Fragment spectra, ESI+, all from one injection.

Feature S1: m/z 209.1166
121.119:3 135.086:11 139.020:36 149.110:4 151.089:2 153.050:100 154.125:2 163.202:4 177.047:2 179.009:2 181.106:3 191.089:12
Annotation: Ion formula C12H17O3+; adduct and structure open. This scan alone may not settle the call. Much of the strong signal is not assigned to this ion. tR 11.6 min.

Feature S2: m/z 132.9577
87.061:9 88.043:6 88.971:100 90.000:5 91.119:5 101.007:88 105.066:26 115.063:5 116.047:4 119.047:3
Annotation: Reads as inorganic or metal-containing ion. This scan alone may not settle the call. (p = 0.71). tR 11.7 min.

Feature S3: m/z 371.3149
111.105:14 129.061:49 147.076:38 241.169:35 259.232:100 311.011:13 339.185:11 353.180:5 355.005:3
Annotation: Best ion formula, uncertain: C22H43O4+. This scan alone may not settle the call. Much of the strong signal is not assigned to this ion. tR 11.7 min.

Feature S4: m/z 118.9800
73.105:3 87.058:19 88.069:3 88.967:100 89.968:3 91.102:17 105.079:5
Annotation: Reads as inorganic or metal-containing ion. This scan alone may not settle the call. (p = 0.78). tR 11.7 min.

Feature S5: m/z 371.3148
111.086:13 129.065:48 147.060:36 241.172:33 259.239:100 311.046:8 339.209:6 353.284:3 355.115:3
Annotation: Best ion formula, uncertain: C22H43O4+. This scan alone may not settle the call. Much of the strong signal is not assigned to this ion. tR 11.8 min.

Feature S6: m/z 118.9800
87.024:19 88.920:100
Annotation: Reads as inorganic or metal-containing ion. This scan alone may not settle the call. (p = 0.78). tR 11.7 min.

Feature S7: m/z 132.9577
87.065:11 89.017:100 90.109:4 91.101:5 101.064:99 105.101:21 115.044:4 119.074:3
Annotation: Reads as inorganic or metal-containing ion. This scan alone may not settle the call. (p = 0.65). tR 11.7 min.

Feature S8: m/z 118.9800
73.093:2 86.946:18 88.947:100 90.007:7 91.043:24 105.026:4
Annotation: Reads as inorganic or metal-containing ion. This scan alone may not settle the call. (p = 0.78). tR 11.6 min.

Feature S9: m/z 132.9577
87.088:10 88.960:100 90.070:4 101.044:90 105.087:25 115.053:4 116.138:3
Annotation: Reads as inorganic or metal-containing ion. This scan alone may not settle the call. (p = 0.74). tR 11.7 min.

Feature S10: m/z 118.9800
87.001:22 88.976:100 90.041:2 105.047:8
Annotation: Reads as inorganic or metal-containing ion. This scan alone may not settle the call. (p = 0.78). tR 11.6 min.

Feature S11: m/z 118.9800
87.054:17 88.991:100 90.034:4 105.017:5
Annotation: Reads as inorganic or metal-containing ion. This scan alone may not settle the call. (p = 0.78). tR 11.7 min.

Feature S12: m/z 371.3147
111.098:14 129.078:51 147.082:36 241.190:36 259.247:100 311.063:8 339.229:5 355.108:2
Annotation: Best ion formula, uncertain: C22H43O4+. This scan alone may not settle the call. Much of the strong signal is not assigned to this ion. tR 11.8 min.

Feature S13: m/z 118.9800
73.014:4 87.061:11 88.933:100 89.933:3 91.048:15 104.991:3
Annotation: Reads as inorganic or metal-containing ion. This scan alone may not settle the call. (p = 0.78). tR 11.6 min.

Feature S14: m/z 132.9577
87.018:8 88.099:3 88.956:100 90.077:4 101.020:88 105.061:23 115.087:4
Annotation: Reads as inorganic or metal-containing ion. This scan alone may not settle the call. (p = 0.73). tR 11.8 min.

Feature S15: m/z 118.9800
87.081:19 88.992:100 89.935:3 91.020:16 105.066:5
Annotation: Reads as inorganic or metal-containing ion. This scan alone may not settle the call. (p = 0.78). tR 11.7 min.

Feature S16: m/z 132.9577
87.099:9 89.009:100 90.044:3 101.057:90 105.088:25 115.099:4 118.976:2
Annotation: Reads as inorganic or metal-containing ion. This scan alone may not settle the call. (p = 0.72). tR 11.6 min.

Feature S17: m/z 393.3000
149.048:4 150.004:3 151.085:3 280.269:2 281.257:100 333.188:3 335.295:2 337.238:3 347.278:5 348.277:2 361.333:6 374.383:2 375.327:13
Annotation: Best ion formula, uncertain: C22H42NaO4+. Another ion of the same compound would help confirm this. Much of the strong signal is not assigned to this ion. tR 11.7 min.

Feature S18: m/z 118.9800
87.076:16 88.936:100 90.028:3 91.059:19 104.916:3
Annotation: Reads as inorganic or metal-containing ion. This scan alone may not settle the call. (p = 0.78). tR 11.7 min.

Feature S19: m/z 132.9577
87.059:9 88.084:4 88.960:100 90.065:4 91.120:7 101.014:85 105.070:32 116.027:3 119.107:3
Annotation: Reads as inorganic or metal-containing ion. This scan alone may not settle the call. (p = 0.69). tR 11.6 min.

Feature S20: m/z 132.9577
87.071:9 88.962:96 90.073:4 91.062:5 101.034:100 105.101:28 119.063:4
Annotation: Reads as inorganic or metal-containing ion. This scan alone may not settle the call. (p = 0.74). tR 11.7 min.

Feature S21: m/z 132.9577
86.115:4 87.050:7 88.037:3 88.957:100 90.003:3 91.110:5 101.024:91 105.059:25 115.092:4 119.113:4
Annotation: Reads as inorganic or metal-containing ion. This scan alone may not settle the call. (p = 0.70). tR 11.7 min.

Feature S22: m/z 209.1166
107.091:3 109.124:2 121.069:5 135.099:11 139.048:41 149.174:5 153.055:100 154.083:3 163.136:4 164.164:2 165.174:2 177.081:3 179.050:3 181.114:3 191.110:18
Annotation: Best ion formula, uncertain: C12H17O3+. (p = 0.85). tR 11.7 min.
Ranked candidates for C12H16O3 [M+H]+: Primin, CCCCCC1=CC(=O)C=C(OC)C1=O 0.24 | none of these 0.76
Peaks: 153.055: C8H9O3+ (loss of C4H8)

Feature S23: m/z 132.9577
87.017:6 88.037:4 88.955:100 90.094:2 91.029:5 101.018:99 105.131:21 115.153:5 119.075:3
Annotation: Reads as inorganic or metal-containing ion. This scan alone may not settle the call. (p = 0.67). tR 11.8 min.

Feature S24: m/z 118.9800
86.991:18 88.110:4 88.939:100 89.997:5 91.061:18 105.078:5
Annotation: Reads as inorganic or metal-containing ion. This scan alone may not settle the call. (p = 0.78). tR 11.7 min.

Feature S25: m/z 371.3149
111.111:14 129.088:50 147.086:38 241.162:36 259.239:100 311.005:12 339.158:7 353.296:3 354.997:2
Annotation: Best ion formula, uncertain: C22H43O4+. This scan alone may not settle the call. Much of the strong signal is not assigned to this ion. tR 11.7 min.

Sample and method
Mass spectrometer: LTQ Orbitrap Velos (Thermo Scientific)
Preparation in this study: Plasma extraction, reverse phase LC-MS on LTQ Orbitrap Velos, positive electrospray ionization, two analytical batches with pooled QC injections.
This injection: run type: pooled QC
Project: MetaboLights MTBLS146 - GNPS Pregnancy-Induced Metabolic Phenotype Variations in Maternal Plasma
